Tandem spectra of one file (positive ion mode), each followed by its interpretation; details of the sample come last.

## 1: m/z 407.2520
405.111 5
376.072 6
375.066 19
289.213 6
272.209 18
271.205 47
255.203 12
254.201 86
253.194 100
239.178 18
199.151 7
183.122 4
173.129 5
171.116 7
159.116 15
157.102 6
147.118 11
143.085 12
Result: Low-mass fragments fit 157.102 C12H13+, 143.085 C11H11+. Formula: undetermined. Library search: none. Elutes at 242 s.

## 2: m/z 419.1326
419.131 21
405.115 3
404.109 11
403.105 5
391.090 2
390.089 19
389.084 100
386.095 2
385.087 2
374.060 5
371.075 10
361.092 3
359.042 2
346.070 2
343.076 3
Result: [M+H]+ of C21H22O9; a weak lead is 7-Hydroxy-3,3',4',5,6,8-hexamethoxyflavone, COc1ccc(-c2oc3c(OC)c(O)c(OC)c(OC)c3c(=O)c2OC)cc1OC or something close to it. Estimated probability 0.53. Elutes at 282 s.
Ranked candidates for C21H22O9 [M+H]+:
COc1ccc(-c2oc3c(OC)c(OC)c(OC)c(O)c3c(=O)c2OC)cc1OC: 0.30
Natsudaidain, COc1ccc(-c2oc3c(OC)c(OC)c(OC)c(OC)c3c(=O)c2O)cc1OC: 0.07
7-Hydroxy-3,3',4',5,6,8-hexamethoxyflavone, COc1ccc(-c2oc3c(OC)c(O)c(OC)c(OC)c3c(=O)c2OC)cc1OC: 0.05
Gardenin A, COc1cc(-c2cc(=O)c3c(O)c(OC)c(OC)c(OC)c3o2)cc(OC)c1OC: 0.03
not listed: 0.55
Annotated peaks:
371.075 C19H15O8+
389.084 C19H17O9+
403.105 C20H19O9+
419.131 precursor

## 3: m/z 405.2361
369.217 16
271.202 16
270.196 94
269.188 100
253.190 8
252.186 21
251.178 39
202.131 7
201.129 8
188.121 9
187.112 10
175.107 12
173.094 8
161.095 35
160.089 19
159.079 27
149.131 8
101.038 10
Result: Neutral losses: 2 H2O to 369.217. Formula candidates: C22H33N2O5+, score 0.26. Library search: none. Elutes at 247 s.

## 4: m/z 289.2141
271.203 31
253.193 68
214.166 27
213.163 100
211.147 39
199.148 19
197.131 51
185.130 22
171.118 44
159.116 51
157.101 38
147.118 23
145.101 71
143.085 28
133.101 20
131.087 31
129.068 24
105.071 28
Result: [M+H]+ of C19H28O2; a weak lead is Dehydroepiandrosterone, CC12CCC3C(CC=C4CC(O)CCC43C)C1CCC2=O or something close to it. Estimated probability 0.56. Elutes at 272 s.
Ranked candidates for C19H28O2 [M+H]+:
Dehydroepiandrosterone, CC12CCC3C(CC=C4CC(O)CCC43C)C1CCC2=O: 0.40
CC12CCC3C(CC=C4CCC(O)CC43C)C1CCC2=O: 0.06
not listed: 0.54
Annotated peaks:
105.071 C8H9+
129.068 C10H9+
133.101 C10H13+
143.085 C11H11+
145.101 C11H13+
157.101 C12H13+
159.116 C12H15+
171.118 C13H15+
199.148 C15H19+
211.147 C16H19+
213.163 C16H21+
253.193 C19H25+
271.203 C19H27O+

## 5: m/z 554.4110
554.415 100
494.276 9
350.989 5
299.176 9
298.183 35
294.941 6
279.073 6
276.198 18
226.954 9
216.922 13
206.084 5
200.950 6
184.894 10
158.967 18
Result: Tentative composition C33H57NNaO4+. This scan alone may not settle the call. Elutes at 521 s.

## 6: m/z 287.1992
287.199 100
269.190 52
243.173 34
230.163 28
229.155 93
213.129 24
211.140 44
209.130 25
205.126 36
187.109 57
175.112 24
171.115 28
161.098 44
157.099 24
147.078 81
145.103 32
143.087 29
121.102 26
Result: Neutral losses: H2O to 269.190. Low-mass fragments fit 121.102 C9H13+. Formula: undetermined. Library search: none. Elutes at 279 s.

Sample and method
Source given for the study: animalia
Mass spectrometer: maXis
Preparation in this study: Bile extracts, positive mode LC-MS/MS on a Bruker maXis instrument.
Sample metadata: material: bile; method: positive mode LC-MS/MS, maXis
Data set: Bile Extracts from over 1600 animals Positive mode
Tags: Bile Acids, Animals, Bile Salts
